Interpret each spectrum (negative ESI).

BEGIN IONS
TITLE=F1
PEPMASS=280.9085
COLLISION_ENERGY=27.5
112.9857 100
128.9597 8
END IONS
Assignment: Likely salt cluster ion: C4H4O8NaK2-. Estimated probability 0.94.

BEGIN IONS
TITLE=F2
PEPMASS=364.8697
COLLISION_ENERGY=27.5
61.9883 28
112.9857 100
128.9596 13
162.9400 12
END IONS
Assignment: Likely inorganic or metal-containing ion. Estimated probability 0.80.

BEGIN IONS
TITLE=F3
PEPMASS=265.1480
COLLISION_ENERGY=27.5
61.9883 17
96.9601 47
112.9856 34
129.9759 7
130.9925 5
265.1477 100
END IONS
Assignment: Tentative composition C12H25O4S-.

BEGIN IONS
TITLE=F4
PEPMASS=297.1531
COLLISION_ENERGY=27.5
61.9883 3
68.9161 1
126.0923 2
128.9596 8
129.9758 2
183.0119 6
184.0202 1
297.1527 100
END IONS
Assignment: Tentative composition C16H25O3S-. This spectrum alone may not be enough to confirm it.

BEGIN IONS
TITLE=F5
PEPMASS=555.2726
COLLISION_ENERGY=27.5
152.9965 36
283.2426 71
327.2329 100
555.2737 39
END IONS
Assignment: Tentatively the lipid LPG 22:6 (C28H45O9P, [M-H]-). Estimated probability 0.68.
Fragment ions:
  m/z 283.2426 C21H31-
  m/z 327.2329 C22H31O2-
  m/z 555.2737 C28H44O9P- precursor

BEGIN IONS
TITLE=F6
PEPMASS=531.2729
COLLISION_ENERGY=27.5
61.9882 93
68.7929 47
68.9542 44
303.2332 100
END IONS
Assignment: Tentative composition C26H44O9P-. Much of the strong signal is not assigned to this ion.

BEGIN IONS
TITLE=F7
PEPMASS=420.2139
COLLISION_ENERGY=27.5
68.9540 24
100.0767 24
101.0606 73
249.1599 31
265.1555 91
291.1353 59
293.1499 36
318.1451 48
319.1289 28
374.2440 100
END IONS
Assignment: No formula scored well. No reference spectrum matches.

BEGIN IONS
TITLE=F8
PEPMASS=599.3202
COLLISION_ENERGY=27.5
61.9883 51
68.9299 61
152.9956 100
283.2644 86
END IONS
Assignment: Tentative composition C27H52O12P-. Class: Glycerophospholipids. Estimated probability 0.84.
Fragment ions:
  m/z 283.2644 C18H35O2-

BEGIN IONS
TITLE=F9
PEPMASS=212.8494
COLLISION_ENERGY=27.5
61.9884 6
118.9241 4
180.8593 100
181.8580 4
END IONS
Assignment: Likely inorganic or metal-containing ion. Estimated probability 0.80.

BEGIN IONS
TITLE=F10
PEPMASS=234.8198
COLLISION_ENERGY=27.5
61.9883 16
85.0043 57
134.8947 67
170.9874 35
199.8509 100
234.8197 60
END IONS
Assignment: Likely inorganic or metal-containing ion. Estimated probability 0.80.

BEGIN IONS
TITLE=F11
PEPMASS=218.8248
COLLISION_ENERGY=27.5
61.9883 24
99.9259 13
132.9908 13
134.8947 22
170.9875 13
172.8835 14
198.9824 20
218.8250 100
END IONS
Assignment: Likely inorganic or metal-containing ion. Estimated probability 0.80.

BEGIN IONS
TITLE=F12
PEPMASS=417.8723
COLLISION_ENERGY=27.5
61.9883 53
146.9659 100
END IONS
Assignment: Likely salt cluster ion: N5O15Na3K-. Estimated probability 0.78.

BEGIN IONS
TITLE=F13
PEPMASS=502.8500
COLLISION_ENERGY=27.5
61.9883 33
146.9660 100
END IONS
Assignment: Likely salt cluster ion: N6O18Na4K-. Estimated probability 0.63.

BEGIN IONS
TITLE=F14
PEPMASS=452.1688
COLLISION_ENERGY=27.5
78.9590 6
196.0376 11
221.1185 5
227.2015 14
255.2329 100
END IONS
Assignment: Tentative formulas, best first: C18H31NO10P- (100% of fragment height). Top candidate: [M-H]- of C18H32NO10P. If C18H31NO10P-: assigned ions: 227.2015 C14H27O2-, 221.1185 C13H17O3-, 196.0376 C5H11NO5P-, 78.9590 O3P-. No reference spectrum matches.

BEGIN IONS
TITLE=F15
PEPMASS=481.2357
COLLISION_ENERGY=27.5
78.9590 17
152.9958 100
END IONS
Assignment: Ion C25H38O7P-, likely [M-H]- of C25H39O7P; structure open. Class: Glycerophospholipids. Estimated probability 0.95.
Fragment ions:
  m/z 78.9590 O3P-
